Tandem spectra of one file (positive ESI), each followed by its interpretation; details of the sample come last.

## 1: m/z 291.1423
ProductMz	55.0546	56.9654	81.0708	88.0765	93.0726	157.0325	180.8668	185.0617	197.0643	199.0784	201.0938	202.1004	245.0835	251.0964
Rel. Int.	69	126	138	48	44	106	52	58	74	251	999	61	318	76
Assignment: By mass alone: 81.0708 C6H9+, 55.0546 C4H7+. No formula scored well. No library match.

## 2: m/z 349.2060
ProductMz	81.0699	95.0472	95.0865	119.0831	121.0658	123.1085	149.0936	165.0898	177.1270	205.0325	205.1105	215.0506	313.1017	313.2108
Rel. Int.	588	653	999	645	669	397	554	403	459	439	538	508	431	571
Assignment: By mass alone: 121.0658 C8H9O+, 95.0865 C7H11+, 81.0699 C6H9+. No formula scored well. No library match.

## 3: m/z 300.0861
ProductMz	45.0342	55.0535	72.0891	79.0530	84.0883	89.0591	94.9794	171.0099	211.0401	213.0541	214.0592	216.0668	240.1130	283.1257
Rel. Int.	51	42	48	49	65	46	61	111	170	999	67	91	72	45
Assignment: Best ion formula, uncertain: C16H14NO5+. Confidence 0.54.

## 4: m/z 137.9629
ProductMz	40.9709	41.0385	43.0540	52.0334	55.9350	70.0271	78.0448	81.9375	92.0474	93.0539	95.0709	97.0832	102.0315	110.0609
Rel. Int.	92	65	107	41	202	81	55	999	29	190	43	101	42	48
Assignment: Likely inorganic or metal-containing ion. Confidence 0.80.

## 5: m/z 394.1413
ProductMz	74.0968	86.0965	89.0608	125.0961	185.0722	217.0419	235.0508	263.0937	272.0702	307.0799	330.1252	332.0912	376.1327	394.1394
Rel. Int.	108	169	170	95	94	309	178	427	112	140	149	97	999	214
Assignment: Precursor loses CH2O2 + H2O to 330.1252. By mass alone: 89.0608 C4H9O2+, 86.0965 C5H12N+, 74.0968 C4H12N+. Formula candidates: C18H21FN3O6+ 0.49. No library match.

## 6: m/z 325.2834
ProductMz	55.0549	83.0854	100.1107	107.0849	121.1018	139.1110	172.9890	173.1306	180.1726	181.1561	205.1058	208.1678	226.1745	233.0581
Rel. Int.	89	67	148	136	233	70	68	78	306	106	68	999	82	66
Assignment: By mass alone: 121.1018 C9H13+, 107.0849 C8H11+, 55.0549 C4H7+. No formula scored well. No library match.

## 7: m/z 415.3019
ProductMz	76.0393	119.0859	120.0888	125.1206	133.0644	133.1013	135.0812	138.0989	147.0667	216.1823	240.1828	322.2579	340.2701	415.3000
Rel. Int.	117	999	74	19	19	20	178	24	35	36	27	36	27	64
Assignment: By mass alone: 135.0812 C9H11O+, 119.0859 C9H11+, 76.0393 C2H6NO2+. No formula scored well. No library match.

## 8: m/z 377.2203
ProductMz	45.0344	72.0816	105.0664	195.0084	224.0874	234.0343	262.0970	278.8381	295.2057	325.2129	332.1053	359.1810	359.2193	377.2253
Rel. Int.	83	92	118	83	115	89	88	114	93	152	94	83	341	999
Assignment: By mass alone: 72.0816 C4H10N+, 45.0344 C2H5O+. No formula scored well. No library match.

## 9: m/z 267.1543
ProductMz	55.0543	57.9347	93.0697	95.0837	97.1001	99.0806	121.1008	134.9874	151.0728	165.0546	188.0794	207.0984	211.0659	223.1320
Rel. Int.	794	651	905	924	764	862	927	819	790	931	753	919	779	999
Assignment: By mass alone: 97.1001 C7H13+, 93.0697 C7H9+, 55.0543 C4H7+. No formula scored well. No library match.

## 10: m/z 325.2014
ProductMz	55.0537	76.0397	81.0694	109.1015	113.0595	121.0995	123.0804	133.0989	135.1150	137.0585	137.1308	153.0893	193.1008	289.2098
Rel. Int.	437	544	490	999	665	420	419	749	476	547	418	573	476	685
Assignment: Best ion formula, uncertain: C18H29O5+. Much of the strong signal is not assigned to this ion.

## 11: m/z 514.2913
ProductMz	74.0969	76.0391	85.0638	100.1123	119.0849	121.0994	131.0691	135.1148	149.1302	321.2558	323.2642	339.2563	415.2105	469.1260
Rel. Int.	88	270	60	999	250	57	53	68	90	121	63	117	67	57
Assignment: By mass alone: 119.0849 C9H11+, 100.1123 C6H14N+, 76.0391 C2H6NO2+. No formula scored well. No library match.

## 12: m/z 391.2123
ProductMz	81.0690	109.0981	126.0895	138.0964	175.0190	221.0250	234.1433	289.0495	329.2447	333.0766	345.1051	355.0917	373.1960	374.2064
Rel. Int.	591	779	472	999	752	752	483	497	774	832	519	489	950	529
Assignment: No formula scored well. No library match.

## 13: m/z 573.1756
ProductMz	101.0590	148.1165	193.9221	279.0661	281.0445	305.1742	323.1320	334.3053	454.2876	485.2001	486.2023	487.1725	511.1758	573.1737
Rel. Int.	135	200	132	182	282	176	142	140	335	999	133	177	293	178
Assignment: Precursor loses C3H2O3 to 487.1725. No formula scored well. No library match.

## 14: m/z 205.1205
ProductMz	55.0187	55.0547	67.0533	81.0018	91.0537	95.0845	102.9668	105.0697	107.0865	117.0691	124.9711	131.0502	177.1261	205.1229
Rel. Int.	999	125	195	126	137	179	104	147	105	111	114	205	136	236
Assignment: Precursor loses CO to 177.1261. By mass alone: 105.0697 C8H9+, 91.0537 C7H7+, 55.0187 C3H3O+. No formula scored well. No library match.

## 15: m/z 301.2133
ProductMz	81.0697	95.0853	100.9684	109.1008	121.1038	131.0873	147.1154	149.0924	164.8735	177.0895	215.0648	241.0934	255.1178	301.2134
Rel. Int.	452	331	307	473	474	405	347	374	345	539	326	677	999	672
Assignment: By mass alone: 109.1008 C8H13+, 95.0853 C7H11+, 81.0697 C6H9+. No formula scored well. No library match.

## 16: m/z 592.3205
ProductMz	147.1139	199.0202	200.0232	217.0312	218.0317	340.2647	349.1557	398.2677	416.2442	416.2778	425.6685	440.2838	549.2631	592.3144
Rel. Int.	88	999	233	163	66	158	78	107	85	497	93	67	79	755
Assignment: No formula scored well. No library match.

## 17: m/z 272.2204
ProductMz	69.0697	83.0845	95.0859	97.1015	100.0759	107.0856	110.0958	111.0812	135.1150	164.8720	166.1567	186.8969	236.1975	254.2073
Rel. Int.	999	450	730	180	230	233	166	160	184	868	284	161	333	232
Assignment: Precursor loses 2 H2O to 236.1975. Best ion formula, uncertain: C15H30NO3+. Confidence 0.57.

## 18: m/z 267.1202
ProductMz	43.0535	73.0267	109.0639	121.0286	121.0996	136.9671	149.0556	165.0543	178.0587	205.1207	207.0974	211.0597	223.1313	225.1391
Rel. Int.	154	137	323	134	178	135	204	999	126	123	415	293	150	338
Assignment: Precursor loses CO2 to 223.1313, C2H4O2 to 207.0974. Best ion formula, uncertain: C12H20NaO5+. Confidence 0.80.

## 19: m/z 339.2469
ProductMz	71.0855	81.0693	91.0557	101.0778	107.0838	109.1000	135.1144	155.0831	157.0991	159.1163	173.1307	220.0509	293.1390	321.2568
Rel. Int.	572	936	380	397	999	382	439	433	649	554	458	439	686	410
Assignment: By mass alone: 81.0693 C6H9+, 71.0855 C5H11+. No formula scored well. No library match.

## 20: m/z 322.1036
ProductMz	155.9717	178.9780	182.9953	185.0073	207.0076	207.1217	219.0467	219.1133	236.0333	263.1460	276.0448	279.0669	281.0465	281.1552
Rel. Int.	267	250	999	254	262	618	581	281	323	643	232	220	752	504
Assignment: No formula scored well. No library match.

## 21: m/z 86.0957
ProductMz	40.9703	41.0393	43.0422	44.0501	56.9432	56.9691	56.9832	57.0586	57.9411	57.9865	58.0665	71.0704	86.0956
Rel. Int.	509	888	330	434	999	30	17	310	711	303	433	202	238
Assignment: Best ion formula, uncertain: C5H12N+. The call may need more than this one scan.

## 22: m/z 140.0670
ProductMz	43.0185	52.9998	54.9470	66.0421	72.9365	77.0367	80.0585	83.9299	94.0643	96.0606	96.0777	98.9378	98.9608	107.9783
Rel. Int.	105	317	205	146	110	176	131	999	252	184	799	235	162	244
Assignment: Precursor loses CO2 to 96.0777. By mass alone: 43.0185 C2H3O+. No formula scored well. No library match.

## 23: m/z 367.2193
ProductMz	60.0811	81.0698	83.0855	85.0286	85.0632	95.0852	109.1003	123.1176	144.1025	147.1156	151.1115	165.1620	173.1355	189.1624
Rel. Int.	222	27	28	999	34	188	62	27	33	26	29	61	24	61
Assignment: By mass alone: 95.0852 C7H11+, 85.0286 C4H5O2+, 60.0811 C3H10N+. No formula scored well. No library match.

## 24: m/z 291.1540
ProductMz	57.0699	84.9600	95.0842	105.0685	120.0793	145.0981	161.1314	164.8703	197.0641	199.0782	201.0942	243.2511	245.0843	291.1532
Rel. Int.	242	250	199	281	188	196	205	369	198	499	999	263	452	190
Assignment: By mass alone: 57.0699 C4H9+. No formula scored well. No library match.

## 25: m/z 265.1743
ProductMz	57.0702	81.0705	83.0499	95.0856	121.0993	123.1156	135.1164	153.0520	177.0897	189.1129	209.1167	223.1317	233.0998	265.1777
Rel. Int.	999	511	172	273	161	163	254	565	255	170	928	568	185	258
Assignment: By mass alone: 95.0856 C7H11+, 81.0705 C6H9+, 57.0702 C4H9+. No formula scored well. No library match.

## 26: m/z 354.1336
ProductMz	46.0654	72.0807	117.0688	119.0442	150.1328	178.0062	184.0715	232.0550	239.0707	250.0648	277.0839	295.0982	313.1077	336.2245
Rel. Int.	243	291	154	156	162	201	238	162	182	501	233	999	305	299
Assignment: Best ion formula, uncertain: C20H20NO5+. Confidence 0.54.

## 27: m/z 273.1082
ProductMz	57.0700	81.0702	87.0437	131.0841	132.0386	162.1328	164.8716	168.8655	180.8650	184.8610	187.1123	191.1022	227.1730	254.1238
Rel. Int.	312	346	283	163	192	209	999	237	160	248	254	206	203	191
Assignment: By mass alone: 87.0437 C4H7O2+, 81.0702 C6H9+, 57.0700 C4H9+. No formula scored well. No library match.

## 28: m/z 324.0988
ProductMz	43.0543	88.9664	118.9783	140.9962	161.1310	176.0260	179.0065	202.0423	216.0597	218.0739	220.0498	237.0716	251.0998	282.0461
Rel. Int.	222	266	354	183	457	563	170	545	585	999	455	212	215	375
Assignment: By mass alone: 43.0543 C3H7+. No formula scored well. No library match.

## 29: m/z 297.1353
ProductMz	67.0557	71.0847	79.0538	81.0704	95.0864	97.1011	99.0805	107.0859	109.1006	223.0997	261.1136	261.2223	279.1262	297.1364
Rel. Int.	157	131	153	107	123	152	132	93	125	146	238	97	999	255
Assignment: Precursor loses 2 H2O to 261.1136. By mass alone: 97.1011 C7H13+, 79.0538 C6H7+, 71.0847 C5H11+. Formula candidates: C15H22ClN2O2+ 0.27; C12H25O6S+ 0.13. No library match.

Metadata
Sample origin: Homo sapiens
MS platform: 6545 Q-TOF LC/MS
Study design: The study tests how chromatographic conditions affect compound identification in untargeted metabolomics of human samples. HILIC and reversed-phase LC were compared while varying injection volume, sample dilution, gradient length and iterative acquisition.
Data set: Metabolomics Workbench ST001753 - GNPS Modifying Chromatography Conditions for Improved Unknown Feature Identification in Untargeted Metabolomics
Tags: GNPS
Accession: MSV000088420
